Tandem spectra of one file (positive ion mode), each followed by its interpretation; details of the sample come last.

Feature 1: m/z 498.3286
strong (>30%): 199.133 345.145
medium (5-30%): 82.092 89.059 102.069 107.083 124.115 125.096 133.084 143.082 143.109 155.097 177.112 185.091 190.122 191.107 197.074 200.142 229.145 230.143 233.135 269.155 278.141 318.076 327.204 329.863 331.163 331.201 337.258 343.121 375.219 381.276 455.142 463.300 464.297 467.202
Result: Best ion formula, uncertain: C23H48NO10+. A better scan would help confirm this. RT = 4.1 min.
Annotated peaks: 337.258 C17H37O6+ | 229.145 C15H19NO+• | 200.142 C14H18N+ | 199.133 C11H19O3+ | 191.107 C12H15O2+ | 190.122 C12H16NO+ | 177.112 C8H17O4+ | 125.096 C8H13O+ | 89.059 C4H9O2+

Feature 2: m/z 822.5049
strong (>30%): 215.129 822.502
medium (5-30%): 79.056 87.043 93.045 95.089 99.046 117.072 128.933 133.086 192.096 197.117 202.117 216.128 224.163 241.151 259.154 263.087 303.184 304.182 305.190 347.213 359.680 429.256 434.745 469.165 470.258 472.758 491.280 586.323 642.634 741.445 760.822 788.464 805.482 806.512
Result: The ion is C37H76NO18+. A better scan would help confirm this. RT = 4.1 min.
Annotated peaks: 822.502 precursor | 805.482 C37H73O18+ (loss of NH3) | 788.464 C36H70NO17+ (loss of CH6O) | 470.258 C20H40NO11+ | 429.256 C33H33+ | 305.190 C22H25O+ | 303.184 C18H25NO3+• | 263.087 C21H11+ | 259.154 C13H23O5+ | 224.163 C13H22NO2+ | 215.129 C14H17NO+• | 197.117 C11H17O3+ | 87.043 C4H7O2+

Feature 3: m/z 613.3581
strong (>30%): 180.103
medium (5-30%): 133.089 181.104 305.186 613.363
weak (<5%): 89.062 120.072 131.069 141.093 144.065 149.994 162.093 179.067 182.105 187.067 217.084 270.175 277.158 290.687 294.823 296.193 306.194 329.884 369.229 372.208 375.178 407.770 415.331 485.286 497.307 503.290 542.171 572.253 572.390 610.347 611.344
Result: Best ion formula, uncertain: C33H49N4O7+. A better scan would help confirm this. RT = 4.1 min

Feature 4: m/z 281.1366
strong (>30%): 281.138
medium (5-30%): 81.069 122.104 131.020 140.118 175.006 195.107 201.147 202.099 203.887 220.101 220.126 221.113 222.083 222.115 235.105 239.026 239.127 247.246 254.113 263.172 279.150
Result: Losses from the precursor: C2H8NO4P to 140.118. By mass alone: 81.069 C6H9+. RT = 4.2 min

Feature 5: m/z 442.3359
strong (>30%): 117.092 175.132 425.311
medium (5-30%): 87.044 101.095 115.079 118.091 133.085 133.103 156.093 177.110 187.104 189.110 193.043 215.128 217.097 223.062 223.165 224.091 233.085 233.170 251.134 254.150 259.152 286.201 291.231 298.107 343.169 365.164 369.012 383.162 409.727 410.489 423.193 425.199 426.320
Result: Likely PPG (7), CC(O)COC(C)COC(C)COC(C)COC(C)COC(C)COC(C)CO (C21H44O8, [M+NH4]+). RT = 4.2 min.
Annotated peaks: 425.311 C21H45O8+ (loss of NH3) | 215.128 C11H19O4+ | 175.132 C9H19O3+ | 87.044 C4H7O2+
Candidates for C21H44O8 [M+NH4]+, with the chance of each: PPG (7), CC(O)COC(C)COC(C)COC(C)COC(C)COC(C)COC(C)CO, p=0.79 | none of these, p=0.21

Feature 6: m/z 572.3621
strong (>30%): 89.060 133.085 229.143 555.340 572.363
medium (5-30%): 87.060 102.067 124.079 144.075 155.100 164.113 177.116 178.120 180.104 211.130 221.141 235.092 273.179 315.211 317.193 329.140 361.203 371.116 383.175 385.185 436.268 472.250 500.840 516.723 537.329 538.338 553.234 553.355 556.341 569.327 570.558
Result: Best ion formula, uncertain: C26H54NO12+. A better scan would help confirm this. RT = 4.2 min.
Annotated peaks: 572.363 precursor | 555.340 C26H51O12+ (loss of NH3) | 537.329 C26H49O11+ (loss of H2O + NH3) | 229.143 C12H21O4+ | 89.060 C4H9O2+

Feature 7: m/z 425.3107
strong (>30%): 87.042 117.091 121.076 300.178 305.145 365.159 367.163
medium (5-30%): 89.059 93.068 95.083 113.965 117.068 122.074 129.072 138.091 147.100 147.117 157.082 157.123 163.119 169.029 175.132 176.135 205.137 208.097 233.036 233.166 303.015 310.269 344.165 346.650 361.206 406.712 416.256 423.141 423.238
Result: Best ion formula, uncertain: C21H45O8+. RT = 4.2 min

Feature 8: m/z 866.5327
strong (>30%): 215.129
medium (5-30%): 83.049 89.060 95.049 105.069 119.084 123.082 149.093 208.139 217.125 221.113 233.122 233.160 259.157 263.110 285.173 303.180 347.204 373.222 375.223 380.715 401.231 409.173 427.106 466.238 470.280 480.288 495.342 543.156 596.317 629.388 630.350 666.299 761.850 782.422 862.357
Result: The ion is C39H80NO19+. A better scan would help confirm this. RT = 4.2 min.
Annotated peaks: 470.280 C32H38O3+• | 466.238 C31H32NO3+ | 427.106 C15H23O14+ | 409.173 C20H27NO8+• | 401.231 C24H33O5+ | 373.222 C19H33O7+ | 347.204 C17H31O7+ | 303.180 C15H27O6+ | 285.173 C18H23NO2+• | 259.157 C16H21NO2+• | 215.129 C14H17NO+• | 119.084 C9H11+ | 105.069 C8H9+ | 95.049 C6H7O+ | 89.060 C4H9O2+ | 83.049 C5H7O+

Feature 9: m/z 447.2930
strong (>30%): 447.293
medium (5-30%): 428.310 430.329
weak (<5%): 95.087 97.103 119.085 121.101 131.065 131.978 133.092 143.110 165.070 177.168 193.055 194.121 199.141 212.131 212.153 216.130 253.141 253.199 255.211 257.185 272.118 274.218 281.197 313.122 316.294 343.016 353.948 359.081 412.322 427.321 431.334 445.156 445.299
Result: Best ion formula, uncertain: C21H44NaO8+. Another ion of the same compound would help confirm this. RT = 4.2 min

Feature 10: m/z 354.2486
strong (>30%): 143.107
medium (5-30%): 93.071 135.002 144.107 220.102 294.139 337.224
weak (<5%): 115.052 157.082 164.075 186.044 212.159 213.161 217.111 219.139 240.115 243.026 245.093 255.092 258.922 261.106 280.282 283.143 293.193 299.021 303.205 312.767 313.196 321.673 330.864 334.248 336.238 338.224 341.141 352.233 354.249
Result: C16H36NO7+; most likely C16H32O7 as [M+NH4]+. No structure assigned. A better scan would help confirm this. RT = 4.2 min.
Annotated peaks: 354.249 precursor | 336.238 C16H34NO6+ (loss of H2O) | 143.107 C8H15O2+
Candidates for C16H32O7 [M+NH4]+, with the chance of each: CCCCCC(=O)OCCOCCOCCOCCOCCO, p=0.10 | none of these, p=0.90

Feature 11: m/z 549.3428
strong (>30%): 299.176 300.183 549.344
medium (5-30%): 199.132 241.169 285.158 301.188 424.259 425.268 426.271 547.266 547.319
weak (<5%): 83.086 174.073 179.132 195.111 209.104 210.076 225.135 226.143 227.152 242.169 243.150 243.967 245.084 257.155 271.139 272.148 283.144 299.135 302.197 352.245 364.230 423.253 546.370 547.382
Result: C32H45N4O4+; most likely C32H44N4O4 as [M+H]+. No structure assigned. Class: Tetrapyrroles and derivatives. A better scan would help confirm this. RT = 4.2 min.
Annotated peaks: 549.344 precursor | 425.268 C27H37O4+ | 424.259 C25H34N3O3+ | 423.253 C27H35O4+ | 300.183 C18H24N2O2+• | 299.176 C18H23N2O2+ | 285.158 C17H21N2O2+ | 283.144 C17H19N2O2+ | 271.139 C11H19N4O4+ | 241.169 C16H21N2+ | 226.143 C12H20NO3+ | 225.135 C10H17N4O2+ | 199.132 C11H19O3+ | 195.111 C10H15N2O2+

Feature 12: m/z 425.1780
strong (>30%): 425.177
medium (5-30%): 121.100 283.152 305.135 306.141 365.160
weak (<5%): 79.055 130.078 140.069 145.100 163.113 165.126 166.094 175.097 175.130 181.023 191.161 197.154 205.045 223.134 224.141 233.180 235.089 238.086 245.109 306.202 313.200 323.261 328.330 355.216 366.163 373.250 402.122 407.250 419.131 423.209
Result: Best ion formula, uncertain: C19H30NaO9+. RT = 4.2 min

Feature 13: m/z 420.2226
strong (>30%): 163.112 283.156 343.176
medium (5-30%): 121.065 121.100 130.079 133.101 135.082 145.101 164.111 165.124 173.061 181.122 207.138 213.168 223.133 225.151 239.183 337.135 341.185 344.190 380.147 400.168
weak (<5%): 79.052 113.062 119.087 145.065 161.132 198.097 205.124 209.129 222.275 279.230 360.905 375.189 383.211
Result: Best ion formula, uncertain: C19H34NO9+. A better scan would help confirm this. RT = 4.2 min.
Annotated peaks: 344.190 C13H30NO9+ (loss of C6H4) | 343.176 C17H27O7+ (loss of C2H7NO2) | 283.156 C18H21NO2+• | 279.230 C18H31O2+ | 223.133 C13H19O3+ | 207.138 C13H19O2+ | 198.097 C6H16NO6+ | 181.122 C11H17O2+ | 163.112 C11H15O+ | 161.132 C12H17+ | 145.101 C11H13+ | 145.065 C10H9O+ | 121.100 C9H13+ | 121.065 C8H9O+

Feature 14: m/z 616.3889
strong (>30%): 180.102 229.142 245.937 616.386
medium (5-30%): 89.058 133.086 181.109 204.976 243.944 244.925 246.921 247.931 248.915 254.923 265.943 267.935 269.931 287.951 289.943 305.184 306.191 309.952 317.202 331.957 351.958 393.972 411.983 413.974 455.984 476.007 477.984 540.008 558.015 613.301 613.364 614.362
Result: Best ion formula, uncertain: C28H58NO13+. A better scan would help confirm this. RT = 4.2 min

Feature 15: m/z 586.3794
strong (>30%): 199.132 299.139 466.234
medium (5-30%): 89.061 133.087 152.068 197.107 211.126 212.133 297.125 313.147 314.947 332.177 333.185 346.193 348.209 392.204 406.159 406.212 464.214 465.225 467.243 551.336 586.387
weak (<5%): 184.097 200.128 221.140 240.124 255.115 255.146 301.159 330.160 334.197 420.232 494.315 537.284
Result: Best ion formula, uncertain: C27H56NO12+. A better scan would help confirm this. RT = 4.2 min

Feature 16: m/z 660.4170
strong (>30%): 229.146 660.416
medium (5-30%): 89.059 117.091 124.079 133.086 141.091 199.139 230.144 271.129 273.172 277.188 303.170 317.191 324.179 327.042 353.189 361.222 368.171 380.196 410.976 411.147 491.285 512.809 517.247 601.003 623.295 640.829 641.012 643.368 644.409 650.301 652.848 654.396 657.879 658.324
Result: Best ion formula, uncertain: C30H62NO14+. A better scan would help confirm this. RT = 4.2 min

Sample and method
Organism or sample type: Homo sapiens
Mass spectrometer: maXis
Study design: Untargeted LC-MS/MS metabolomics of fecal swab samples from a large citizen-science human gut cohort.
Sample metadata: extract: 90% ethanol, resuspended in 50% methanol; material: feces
Data set: AmericanGut3K dataset
